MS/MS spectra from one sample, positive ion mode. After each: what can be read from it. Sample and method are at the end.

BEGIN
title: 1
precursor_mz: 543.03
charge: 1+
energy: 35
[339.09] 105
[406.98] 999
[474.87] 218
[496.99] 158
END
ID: Reads as inorganic or metal-containing ion. tR 638 s.

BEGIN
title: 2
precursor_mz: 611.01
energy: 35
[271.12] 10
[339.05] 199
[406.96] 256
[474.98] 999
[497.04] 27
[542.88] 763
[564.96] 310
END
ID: Reads as inorganic or metal-containing ion. tR 638 s.

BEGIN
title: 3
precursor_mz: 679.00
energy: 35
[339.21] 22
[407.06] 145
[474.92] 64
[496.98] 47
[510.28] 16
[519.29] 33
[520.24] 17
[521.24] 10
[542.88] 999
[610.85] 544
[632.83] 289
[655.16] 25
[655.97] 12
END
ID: Reads as inorganic or metal-containing ion. tR 640 s.

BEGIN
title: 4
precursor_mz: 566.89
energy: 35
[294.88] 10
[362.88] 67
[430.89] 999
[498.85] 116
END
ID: Reads as inorganic or metal-containing ion. tR 649 s.

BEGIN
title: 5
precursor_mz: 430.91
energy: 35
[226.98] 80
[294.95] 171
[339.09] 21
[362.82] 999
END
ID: Reads as inorganic or metal-containing ion. tR 657 s.

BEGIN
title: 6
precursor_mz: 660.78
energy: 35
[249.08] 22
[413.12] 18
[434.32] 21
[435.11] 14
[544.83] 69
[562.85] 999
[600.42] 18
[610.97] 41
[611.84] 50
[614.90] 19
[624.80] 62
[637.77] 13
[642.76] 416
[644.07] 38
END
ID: Reads as inorganic or metal-containing ion. tR 672 s.

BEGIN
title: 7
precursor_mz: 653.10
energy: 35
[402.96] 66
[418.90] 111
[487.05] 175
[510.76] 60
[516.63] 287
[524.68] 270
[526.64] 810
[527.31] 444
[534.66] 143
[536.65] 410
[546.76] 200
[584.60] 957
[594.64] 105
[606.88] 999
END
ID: Reads as inorganic or metal-containing ion. tR 688 s.

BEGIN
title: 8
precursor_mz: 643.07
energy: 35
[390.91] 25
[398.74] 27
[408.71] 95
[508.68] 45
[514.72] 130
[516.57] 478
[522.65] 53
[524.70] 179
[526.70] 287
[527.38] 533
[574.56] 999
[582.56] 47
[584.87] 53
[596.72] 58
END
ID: Reads as inorganic or metal-containing ion. tR 689 s.

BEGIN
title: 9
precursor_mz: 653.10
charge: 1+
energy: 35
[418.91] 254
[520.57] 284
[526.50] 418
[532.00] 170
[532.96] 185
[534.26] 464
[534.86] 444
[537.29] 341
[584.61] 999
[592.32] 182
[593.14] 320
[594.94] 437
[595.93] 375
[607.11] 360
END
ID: Reads as inorganic or metal-containing ion. tR 690 s.

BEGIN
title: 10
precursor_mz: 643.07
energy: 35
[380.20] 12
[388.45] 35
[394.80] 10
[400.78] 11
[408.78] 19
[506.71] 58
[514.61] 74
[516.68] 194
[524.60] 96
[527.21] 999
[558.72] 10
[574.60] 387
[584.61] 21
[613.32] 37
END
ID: Reads as inorganic or metal-containing ion. tR 690 s.

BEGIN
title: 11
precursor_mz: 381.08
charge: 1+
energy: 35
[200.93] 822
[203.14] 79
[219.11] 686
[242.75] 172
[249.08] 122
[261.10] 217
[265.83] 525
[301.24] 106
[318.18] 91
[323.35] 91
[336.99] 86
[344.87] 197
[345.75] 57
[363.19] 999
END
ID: Reads as inorganic or metal-containing ion. This scan alone may not settle the call. tR 741 s.

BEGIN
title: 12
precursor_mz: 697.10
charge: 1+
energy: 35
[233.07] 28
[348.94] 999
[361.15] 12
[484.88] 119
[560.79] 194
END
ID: Reads as inorganic or metal-containing ion. tR 763 s.

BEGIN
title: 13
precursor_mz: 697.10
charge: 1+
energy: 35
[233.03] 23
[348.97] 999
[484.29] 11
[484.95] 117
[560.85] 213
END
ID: Reads as inorganic or metal-containing ion. tR 765 s.

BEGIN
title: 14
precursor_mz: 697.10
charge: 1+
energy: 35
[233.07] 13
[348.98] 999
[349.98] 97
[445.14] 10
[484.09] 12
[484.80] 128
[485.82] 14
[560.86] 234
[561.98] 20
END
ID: Reads as inorganic or metal-containing ion. tR 765 s.

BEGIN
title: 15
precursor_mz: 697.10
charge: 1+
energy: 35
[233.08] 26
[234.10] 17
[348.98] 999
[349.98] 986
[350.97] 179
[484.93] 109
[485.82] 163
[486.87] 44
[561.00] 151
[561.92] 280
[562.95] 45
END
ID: Reads as inorganic or metal-containing ion. tR 770 s.

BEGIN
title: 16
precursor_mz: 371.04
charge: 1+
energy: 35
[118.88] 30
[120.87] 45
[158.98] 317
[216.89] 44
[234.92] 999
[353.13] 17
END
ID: Reads as inorganic or metal-containing ion. tR 775 s.

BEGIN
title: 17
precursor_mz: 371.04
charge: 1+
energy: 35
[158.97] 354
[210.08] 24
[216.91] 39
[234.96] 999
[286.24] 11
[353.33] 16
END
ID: Reads as inorganic or metal-containing ion. tR 777 s.

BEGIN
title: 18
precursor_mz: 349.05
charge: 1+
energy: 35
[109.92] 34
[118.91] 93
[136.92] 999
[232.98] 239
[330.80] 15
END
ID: Reads as inorganic or metal-containing ion. tR 787 s.

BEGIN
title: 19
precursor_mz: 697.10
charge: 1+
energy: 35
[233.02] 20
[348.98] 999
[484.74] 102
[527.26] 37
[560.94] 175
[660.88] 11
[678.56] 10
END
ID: Reads as inorganic or metal-containing ion. tR 787 s.

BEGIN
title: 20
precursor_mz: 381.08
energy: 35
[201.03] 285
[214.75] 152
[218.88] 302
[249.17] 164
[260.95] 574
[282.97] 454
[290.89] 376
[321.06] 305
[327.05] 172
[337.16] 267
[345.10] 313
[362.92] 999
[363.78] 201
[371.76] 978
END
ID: Reads as inorganic or metal-containing ion. tR 958 s.

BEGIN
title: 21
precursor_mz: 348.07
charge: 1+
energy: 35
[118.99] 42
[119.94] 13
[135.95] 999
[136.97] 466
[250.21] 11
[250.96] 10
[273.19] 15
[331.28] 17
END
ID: Reads as inorganic or metal-containing ion. tR 1097 s.

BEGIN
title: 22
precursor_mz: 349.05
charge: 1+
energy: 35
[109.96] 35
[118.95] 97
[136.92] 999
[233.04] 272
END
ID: Reads as inorganic or metal-containing ion. tR 1122 s.

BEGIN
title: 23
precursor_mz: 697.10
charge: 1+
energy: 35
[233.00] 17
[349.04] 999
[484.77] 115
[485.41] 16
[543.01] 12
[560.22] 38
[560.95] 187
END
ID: Reads as inorganic or metal-containing ion. This scan alone may not settle the call. tR 1124 s.

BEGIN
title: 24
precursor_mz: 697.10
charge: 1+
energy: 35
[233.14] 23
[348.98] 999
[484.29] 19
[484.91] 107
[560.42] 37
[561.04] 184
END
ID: Reads as inorganic or metal-containing ion. This scan alone may not settle the call. tR 1126 s.

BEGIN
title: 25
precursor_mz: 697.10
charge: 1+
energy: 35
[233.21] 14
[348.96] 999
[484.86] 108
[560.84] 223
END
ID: Reads as inorganic or metal-containing ion. tR 1127 s.

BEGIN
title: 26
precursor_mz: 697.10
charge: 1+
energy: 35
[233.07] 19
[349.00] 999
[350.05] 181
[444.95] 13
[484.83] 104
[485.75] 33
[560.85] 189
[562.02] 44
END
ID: Reads as inorganic or metal-containing ion. This scan alone may not settle the call. tR 1128 s.

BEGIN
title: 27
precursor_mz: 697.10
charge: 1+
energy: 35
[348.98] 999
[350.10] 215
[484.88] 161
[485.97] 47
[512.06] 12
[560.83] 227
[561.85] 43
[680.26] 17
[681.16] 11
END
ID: Reads as inorganic or metal-containing ion. tR 1130 s.

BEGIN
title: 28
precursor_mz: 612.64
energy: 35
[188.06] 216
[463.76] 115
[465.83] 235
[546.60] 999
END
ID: Reads as inorganic or metal-containing ion. tR 1548 s.

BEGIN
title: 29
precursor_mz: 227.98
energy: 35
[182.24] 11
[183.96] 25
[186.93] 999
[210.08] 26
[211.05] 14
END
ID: Reads as inorganic or metal-containing ion. tR 1606 s.

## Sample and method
Listed for the study as a whole: food metagenome, blank sample
Mass spectrometer: LTQ-FT (Thermo Fisher Scientific)
This injection: food: Pork sausage Vienna; organism: food metagenome
Study: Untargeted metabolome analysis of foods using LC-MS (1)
